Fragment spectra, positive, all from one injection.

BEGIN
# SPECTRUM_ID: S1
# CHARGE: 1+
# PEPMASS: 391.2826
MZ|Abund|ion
94.909|3|
97.064|4|
99.106|3|
103.013|3|
113.060|4|
131.988|3|
149.023|100|C8H5O3+
150.026|45|
163.952|3|
174.861|3|
187.858|4|
203.855|4|
365.270|3|
374.257|4|
374.336|3|
END
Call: Tentatively Dioctyl Phthalate, CCCCCCCCOC(=O)c1ccccc1C(=O)OCCCCCCCC or a related isomer (C24H38O4, [M+H]+). Likely class: Benzene and substituted derivatives. Elutes at 1857 s.
Candidates for C24H38O4 [M+H]+, with the chance of each: Dioctyl Phthalate, CCCCCCCCOC(=O)c1ccccc1C(=O)OCCCCCCCC, p=0.07; Di-n-2-propylpentylphthalate, CCCC(CCC)COC(=O)c1ccccc1C(=O)OCC(CCC)CCC, p=0.07; Diisooctyl phthalate, CC(C)CCCCCOC(=O)c1ccccc1C(=O)OCCCCCC(C)C, p=0.07; CC(C)CCCCCCOC(=O)c1ccccc1C(=O)OCCCCC(C)C (in silico), p=0.03; none of these, p=0.76

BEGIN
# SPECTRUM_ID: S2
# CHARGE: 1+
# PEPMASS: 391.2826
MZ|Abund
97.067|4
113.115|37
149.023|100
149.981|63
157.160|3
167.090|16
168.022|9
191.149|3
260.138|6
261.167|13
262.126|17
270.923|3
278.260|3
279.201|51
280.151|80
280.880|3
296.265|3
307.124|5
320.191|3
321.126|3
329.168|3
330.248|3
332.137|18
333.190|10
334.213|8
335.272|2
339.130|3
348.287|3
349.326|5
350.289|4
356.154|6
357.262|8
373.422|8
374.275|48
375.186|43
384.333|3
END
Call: Tentative composition C24H39O4+. Some main peaks are unassigned, so the spectrum may be mixed. Elutes at 1858 s.

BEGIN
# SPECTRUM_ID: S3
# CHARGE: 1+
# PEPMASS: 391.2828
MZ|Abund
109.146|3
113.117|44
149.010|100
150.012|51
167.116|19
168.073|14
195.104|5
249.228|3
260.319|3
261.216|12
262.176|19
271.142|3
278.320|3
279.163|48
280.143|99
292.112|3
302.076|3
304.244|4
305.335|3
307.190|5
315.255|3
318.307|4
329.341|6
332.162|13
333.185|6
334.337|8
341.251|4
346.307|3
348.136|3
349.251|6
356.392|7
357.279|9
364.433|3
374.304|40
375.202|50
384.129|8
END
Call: Tentative composition C24H39O4+. Some main peaks are unassigned, so the spectrum may be mixed. Elutes at 1866 s.

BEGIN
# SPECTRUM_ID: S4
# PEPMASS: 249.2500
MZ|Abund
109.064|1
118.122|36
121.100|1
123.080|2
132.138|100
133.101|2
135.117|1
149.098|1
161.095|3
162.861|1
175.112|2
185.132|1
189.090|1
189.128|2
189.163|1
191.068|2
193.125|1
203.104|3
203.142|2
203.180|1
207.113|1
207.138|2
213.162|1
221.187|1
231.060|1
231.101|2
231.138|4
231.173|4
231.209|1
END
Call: Unassigned. Elutes at 1866 s.

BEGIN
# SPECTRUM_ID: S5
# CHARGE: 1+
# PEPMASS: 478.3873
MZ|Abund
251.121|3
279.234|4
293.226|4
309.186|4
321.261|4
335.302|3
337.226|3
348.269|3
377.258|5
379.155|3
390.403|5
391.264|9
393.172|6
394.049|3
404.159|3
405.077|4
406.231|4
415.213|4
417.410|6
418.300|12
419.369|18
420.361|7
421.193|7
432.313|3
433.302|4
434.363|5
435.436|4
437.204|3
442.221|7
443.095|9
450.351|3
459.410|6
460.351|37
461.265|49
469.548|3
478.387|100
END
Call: Tentative composition C29H52NO4+. This scan alone may not settle the call. Elutes at 1869 s.

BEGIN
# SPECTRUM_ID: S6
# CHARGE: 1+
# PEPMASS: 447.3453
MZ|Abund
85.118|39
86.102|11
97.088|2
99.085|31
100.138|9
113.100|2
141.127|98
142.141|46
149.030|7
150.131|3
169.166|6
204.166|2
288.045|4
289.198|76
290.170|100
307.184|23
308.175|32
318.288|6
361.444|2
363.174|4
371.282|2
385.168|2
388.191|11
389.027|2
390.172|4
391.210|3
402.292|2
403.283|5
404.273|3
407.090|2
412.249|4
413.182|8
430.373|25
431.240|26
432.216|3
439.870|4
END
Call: Tentative composition C28H47O4+. Some main peaks are unassigned, so the spectrum may be mixed. Elutes at 1872 s.

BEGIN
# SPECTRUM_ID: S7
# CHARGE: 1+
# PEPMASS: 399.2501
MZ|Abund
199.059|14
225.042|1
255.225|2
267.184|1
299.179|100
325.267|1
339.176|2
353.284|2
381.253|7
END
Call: The ion is C18H40O7P+. This scan alone may not settle the call. Elutes at 1873 s.

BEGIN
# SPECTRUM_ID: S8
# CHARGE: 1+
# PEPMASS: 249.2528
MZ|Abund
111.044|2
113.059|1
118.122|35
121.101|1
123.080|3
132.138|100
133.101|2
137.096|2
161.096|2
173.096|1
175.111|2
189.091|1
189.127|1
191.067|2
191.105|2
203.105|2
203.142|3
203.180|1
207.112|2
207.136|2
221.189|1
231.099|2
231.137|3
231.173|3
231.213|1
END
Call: Low-mass fragments fit 132.138 C7H18NO+, 118.122 C6H16NO+. Elutes at 1875 s.

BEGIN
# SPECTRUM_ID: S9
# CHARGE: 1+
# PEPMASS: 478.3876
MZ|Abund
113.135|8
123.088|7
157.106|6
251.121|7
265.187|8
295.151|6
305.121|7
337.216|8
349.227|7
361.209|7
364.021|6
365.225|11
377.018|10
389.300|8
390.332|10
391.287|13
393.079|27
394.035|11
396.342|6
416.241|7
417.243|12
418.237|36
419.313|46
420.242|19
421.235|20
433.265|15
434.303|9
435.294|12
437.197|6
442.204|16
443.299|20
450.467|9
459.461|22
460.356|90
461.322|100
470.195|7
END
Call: Tentative composition C29H52NO4+. This scan alone may not settle the call. Elutes at 1878 s.

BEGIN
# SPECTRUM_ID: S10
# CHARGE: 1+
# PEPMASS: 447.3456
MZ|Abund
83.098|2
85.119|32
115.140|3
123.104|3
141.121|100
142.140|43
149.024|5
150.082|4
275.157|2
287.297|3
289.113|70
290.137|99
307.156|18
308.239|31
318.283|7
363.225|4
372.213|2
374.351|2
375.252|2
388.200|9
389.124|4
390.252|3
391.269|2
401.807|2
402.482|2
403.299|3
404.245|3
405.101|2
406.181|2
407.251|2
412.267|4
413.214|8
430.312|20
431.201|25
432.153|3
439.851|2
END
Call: Tentative composition C28H47O4+. This scan alone may not settle the call. Some main peaks are unassigned, so the spectrum may be mixed. Elutes at 1883 s.

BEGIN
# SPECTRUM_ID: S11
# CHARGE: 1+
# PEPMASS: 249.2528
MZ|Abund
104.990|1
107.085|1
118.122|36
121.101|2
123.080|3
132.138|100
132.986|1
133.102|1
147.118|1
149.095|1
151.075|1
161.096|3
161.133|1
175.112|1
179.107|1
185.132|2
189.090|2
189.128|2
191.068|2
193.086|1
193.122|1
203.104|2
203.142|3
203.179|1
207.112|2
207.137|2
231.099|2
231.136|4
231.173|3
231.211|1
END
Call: Low-mass fragments fit 132.138 C7H18NO+, 118.122 C6H16NO+. Elutes at 1885 s.

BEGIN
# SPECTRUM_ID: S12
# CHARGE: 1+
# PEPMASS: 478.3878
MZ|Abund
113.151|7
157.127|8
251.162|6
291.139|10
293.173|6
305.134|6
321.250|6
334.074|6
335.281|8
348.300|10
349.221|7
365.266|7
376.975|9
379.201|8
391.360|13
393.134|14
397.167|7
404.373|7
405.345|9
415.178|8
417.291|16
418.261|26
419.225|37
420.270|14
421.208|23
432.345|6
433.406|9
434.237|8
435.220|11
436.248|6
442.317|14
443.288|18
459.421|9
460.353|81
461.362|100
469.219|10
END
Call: Tentative composition C29H52NO4+. Elutes at 1888 s.

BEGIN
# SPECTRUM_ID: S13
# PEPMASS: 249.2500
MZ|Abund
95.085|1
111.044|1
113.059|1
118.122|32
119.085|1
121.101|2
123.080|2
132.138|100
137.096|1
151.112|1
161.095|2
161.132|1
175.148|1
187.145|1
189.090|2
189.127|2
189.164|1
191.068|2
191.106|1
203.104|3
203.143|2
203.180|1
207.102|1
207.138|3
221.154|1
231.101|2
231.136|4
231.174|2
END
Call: No confident match or formula. Elutes at 1897 s.

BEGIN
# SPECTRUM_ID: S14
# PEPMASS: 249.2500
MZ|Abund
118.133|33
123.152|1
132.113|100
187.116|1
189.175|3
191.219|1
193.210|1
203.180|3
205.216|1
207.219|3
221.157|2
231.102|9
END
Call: Unassigned. Elutes at 1898 s.

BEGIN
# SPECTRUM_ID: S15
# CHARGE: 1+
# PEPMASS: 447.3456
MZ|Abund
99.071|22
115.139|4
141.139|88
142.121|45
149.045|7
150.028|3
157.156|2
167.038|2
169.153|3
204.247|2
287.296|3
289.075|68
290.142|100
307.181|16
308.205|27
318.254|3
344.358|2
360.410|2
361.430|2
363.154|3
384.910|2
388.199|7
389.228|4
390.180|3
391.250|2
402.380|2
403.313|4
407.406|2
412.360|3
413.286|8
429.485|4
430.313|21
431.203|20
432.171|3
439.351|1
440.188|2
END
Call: Tentative composition C28H47O4+. This scan alone may not settle the call. Some main peaks are unassigned, so the spectrum may be mixed. Elutes at 1902 s.

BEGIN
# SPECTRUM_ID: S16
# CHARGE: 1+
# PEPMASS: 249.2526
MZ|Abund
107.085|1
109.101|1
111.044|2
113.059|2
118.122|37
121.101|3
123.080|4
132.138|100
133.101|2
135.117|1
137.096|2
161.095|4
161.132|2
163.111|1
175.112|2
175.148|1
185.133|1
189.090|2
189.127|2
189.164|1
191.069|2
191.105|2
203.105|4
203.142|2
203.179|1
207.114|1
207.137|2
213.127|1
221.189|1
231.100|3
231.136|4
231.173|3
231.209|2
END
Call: Low-mass fragments fit 132.138 C7H18NO+, 118.122 C6H16NO+. Elutes at 1906 s.

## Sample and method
Sample origin: Homo sapiens
Mass spectrometer: LTQ Velos ETD
Material: blood plasma
Method: LC-MS/MS lipidomics, positive mode
Study: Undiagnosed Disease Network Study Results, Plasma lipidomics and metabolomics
